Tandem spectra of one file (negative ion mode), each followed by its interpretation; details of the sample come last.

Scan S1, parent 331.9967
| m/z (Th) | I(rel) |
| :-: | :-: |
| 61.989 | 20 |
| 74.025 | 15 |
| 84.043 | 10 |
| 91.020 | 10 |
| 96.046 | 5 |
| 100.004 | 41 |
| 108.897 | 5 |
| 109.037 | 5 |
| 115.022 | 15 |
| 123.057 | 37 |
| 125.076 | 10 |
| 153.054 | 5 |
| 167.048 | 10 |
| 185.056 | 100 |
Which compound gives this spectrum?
Low-mass fragments fit 100.004 C3H2NO3-, 74.025 C2H4NO2-. Formula: undetermined. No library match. Elutes at 4.1 min.

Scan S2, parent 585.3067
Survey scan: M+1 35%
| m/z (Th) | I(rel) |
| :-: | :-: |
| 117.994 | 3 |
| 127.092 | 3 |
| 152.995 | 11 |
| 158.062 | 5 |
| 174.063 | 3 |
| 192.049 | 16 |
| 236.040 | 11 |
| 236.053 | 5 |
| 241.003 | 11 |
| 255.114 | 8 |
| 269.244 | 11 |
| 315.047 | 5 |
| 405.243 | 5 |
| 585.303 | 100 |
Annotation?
Ion C26H50O12P-, likely [M-H]- of C26H51O12P; structure open. This scan alone may not settle the call. Confidence 0.82. Elutes at 4.1 min.
Peaks:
152.995 = C3H6O5P-
255.114 = C13H20O3P-
405.243 = C20H38O6P-
585.303 = precursor

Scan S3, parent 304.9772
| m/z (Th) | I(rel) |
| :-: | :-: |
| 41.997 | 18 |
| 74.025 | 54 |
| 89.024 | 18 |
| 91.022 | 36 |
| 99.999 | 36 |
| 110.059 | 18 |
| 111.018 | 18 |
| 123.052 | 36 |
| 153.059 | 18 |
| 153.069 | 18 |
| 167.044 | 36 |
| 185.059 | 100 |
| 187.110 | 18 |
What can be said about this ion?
Low-mass fragments fit 89.024 C3H5O3-, 74.025 C2H4NO2-. Formula: undetermined. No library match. Elutes at 4.1 min.

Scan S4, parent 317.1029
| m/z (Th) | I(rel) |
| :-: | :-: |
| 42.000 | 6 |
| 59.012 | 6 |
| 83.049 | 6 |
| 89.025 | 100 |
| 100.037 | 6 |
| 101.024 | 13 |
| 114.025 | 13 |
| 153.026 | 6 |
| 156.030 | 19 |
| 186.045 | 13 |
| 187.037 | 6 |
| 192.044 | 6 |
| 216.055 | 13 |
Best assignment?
Tentative composition C17H17O6-. Confidence 0.61. Elutes at 4.1 min.
Peaks:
83.049 = C5H7O-
89.025 = C3H5O3-
101.024 = C4H5O3-

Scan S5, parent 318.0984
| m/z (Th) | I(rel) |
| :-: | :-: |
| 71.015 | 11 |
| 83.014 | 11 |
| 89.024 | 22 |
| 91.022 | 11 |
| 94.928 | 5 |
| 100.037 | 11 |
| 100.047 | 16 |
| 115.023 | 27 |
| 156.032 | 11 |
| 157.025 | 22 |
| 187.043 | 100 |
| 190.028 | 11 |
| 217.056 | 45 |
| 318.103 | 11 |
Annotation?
Low-mass fragments fit 89.024 C3H5O3-, 83.014 C4H3O2-. Formula: undetermined. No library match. Elutes at 4.1 min.

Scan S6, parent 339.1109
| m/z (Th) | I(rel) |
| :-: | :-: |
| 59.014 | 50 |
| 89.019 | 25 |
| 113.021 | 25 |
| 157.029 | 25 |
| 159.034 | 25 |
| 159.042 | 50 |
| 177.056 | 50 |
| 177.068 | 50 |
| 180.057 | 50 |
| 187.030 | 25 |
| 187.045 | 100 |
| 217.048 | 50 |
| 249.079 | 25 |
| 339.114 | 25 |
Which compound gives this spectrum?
Losses from the precursor: C6H10O5 to 177.056. Low-mass fragments fit 59.014 C2H3O2-. Formula: undetermined. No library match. Elutes at 4.1 min.

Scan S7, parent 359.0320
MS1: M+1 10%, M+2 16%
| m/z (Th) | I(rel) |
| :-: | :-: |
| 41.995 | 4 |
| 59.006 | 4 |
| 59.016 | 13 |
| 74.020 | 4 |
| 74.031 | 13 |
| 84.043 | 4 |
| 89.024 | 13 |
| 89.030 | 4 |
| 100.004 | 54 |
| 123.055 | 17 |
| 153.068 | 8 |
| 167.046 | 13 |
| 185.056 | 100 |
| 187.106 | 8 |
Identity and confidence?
Ranked ion formulas (unconfirmed): C9H16N2O9PS- 0.59. Top candidate: [M-H]- of C9H17N2O9PS. If C9H16N2O9PS-: assigned ions: 167.046 C7H7N2O3-, 123.055 C6H7N2O-, 100.004 C3H2NO3-, 89.024 C3H5O3-. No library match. Elutes at 4.1 min.

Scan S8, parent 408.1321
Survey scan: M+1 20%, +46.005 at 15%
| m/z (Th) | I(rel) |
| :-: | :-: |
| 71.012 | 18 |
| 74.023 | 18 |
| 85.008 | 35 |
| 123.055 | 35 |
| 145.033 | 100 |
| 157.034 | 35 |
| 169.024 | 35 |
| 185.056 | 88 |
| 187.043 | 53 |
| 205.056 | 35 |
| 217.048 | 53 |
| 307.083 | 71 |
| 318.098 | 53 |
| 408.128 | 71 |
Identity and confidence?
Low-mass fragments fit 169.024 C6H5N2O4-, 74.023 C2H4NO2-. Formula: undetermined. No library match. Elutes at 4.1 min.

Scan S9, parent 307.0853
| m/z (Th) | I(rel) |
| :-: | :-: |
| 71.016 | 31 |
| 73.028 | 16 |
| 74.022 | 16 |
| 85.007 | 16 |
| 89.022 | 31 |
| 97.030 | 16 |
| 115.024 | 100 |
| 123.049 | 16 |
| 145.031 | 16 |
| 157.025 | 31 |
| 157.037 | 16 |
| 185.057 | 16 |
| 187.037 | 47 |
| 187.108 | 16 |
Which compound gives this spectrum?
Low-mass fragments fit 73.028 C3H5O2-. Formula: undetermined. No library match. The spectrum may be mixed. Elutes at 4.1 min.

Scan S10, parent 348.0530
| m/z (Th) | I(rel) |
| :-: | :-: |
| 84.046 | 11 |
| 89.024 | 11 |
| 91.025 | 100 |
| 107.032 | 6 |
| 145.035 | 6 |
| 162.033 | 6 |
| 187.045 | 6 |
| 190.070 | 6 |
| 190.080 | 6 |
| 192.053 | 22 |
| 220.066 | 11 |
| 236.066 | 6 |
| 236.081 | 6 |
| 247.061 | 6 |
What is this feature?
Low-mass fragments fit 89.024 C3H5O3-, 84.046 C4H6NO-. Formula: undetermined. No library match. Elutes at 4.1 min.

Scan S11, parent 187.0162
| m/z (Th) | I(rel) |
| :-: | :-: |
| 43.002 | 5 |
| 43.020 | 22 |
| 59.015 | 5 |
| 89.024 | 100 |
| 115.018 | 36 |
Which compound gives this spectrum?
Low-mass fragments fit 43.020 C2H3O-. Ranked ion formulas (unconfirmed): C8H8ClO3- 0.27. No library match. Elutes at 4.1 min.

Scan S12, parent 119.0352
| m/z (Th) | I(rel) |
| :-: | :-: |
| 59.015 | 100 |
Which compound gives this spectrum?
The ion is C4H7O4-. This scan alone may not settle the call. Confidence 0.98. Elutes at 4.1 min.
Peaks:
59.015 = C2H3O2- (loss of C2H4O2)

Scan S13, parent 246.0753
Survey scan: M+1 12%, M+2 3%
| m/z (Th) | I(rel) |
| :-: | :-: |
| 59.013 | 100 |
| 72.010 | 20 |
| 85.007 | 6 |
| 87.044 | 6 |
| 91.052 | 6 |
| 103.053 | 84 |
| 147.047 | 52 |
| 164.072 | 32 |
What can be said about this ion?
Low-mass fragments fit 72.010 C2H2NO2-, 59.013 C2H3O2-. Formula: undetermined. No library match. Elutes at 4.1 min.

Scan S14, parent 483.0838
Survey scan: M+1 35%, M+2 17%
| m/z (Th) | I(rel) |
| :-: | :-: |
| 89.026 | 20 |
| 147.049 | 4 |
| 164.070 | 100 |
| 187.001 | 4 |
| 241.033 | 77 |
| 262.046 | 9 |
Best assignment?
Ranked ion formulas (unconfirmed): C18H19N4O10S- 0.19. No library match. Elutes at 4.2 min.

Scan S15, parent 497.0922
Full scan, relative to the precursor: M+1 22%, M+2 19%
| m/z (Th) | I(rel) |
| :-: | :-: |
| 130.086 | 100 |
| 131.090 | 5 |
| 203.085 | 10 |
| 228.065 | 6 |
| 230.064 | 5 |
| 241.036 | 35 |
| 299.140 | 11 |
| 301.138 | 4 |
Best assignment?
Ranked ion formulas (unconfirmed): C15H22N4O13P- 0.21. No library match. Elutes at 4.2 min.

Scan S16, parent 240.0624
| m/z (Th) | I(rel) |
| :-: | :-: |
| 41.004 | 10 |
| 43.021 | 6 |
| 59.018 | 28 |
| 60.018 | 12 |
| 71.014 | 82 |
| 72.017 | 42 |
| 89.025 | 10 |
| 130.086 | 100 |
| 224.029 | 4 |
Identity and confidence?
Low-mass fragments fit 71.014 C3H3O2-, 41.004 C2HO-. Formula: undetermined. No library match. Elutes at 4.4 min.

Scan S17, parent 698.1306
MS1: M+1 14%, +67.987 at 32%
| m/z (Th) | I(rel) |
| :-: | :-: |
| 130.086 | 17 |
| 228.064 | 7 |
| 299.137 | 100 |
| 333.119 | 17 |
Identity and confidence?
Formula: undetermined. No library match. Elutes at 4.4 min.

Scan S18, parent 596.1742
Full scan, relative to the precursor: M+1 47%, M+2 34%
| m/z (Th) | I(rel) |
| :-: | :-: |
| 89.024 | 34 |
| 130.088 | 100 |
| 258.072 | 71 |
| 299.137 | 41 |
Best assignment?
Low-mass fragments fit 89.024 C3H5O3-. Ranked ion formulas (unconfirmed): C25H30N3O14- 0.29. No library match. Elutes at 4.4 min.

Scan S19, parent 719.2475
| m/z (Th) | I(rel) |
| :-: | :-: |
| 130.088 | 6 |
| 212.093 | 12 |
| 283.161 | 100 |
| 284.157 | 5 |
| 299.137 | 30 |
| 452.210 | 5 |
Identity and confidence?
Ranked ion formulas (unconfirmed): C25H43N4O20- 0.10. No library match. Elutes at 4.4 min.

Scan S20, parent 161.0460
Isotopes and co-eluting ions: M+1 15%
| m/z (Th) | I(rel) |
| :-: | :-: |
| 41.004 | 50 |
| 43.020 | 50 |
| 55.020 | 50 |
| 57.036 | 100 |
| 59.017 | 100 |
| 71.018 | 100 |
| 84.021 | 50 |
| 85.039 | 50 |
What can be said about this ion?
Tentative composition C6H9O5-. This scan alone may not settle the call. Much of the strong signal is not assigned to this ion. Elutes at 4.4 min.

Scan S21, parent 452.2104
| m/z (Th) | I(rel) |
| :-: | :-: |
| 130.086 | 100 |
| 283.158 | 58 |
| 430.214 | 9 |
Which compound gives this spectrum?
Ranked ion formulas (unconfirmed): C26H30NO6- 0.27. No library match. Elutes at 4.4 min.

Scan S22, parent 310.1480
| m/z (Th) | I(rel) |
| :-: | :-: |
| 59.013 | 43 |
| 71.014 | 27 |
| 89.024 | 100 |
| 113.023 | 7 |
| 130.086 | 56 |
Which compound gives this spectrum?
Tentative composition C12H24NO8-. Confidence 0.83. Elutes at 4.4 min.
Peaks:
59.013 = C2H3O2-
71.014 = C3H3O2-
89.024 = C3H5O3-
113.023 = C5H5O3-
130.086 = C6H12NO2-

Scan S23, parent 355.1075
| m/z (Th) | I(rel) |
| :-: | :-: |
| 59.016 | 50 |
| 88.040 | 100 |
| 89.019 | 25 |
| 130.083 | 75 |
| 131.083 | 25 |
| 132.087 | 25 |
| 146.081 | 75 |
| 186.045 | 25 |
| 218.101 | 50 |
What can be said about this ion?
Low-mass fragments fit 146.081 C6H12NO3-, 88.040 C3H6NO2-. Ranked ion formulas (unconfirmed): C14H19N4O5S- 0.12. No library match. Elutes at 4.4 min.

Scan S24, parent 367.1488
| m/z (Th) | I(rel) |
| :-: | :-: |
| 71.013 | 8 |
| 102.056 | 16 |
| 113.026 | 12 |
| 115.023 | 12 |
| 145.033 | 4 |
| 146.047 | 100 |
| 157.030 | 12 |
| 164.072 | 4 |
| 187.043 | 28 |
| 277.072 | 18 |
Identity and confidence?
Low-mass fragments fit 102.056 C4H8NO2-, 71.013 C3H3O2-. Formula: undetermined. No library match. Elutes at 4.4 min.

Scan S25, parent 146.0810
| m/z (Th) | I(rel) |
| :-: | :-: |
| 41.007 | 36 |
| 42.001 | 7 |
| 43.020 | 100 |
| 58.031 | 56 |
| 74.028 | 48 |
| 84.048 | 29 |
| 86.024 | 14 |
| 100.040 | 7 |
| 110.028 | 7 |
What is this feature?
Tentative composition C6H12NO3-. Much of the strong signal is not assigned to this ion. The spectrum may be mixed. Elutes at 4.4 min.

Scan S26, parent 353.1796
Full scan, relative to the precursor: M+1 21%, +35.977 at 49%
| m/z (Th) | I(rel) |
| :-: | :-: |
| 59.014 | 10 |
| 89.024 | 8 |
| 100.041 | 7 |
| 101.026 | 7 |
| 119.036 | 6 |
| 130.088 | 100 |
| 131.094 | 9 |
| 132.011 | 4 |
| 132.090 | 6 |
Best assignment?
Low-mass fragments fit 100.041 C4H6NO2-, 89.024 C3H5O3-, 59.014 C2H3O2-. Formula: undetermined. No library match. Elutes at 4.4 min.

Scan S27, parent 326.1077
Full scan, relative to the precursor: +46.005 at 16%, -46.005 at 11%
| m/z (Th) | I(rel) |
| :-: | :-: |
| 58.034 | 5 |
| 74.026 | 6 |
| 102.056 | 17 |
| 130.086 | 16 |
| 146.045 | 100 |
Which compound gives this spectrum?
Tentative composition C11H20NO10-. Another ion of the same compound would help confirm this. Confidence 0.66. Elutes at 4.5 min.
Peaks:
74.026 = C2H4NO2-
102.056 = C4H8NO2-
130.086 = C6H12NO2-
146.045 = C5H8NO4-

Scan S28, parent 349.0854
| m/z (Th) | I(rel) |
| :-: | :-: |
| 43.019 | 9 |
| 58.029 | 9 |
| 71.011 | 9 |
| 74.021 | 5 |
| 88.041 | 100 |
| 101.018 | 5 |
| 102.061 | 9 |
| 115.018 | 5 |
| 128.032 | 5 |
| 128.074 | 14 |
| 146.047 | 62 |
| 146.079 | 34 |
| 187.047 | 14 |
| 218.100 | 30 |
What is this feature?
Low-mass fragments fit 88.041 C3H6NO2-, 58.029 C2H4NO-, 43.019 C2H3O-. Formula: undetermined. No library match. Elutes at 4.5 min.

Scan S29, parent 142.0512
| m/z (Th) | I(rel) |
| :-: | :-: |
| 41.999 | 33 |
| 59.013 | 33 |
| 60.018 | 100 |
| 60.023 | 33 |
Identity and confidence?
Tentative composition C6H8NO3-. This scan alone may not settle the call. Much of the strong signal is not assigned to this ion. Elutes at 4.5 min.

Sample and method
Sample origin: Homo sapiens
Instrument: ABI Sciex 6600 TripleTOF
Preparation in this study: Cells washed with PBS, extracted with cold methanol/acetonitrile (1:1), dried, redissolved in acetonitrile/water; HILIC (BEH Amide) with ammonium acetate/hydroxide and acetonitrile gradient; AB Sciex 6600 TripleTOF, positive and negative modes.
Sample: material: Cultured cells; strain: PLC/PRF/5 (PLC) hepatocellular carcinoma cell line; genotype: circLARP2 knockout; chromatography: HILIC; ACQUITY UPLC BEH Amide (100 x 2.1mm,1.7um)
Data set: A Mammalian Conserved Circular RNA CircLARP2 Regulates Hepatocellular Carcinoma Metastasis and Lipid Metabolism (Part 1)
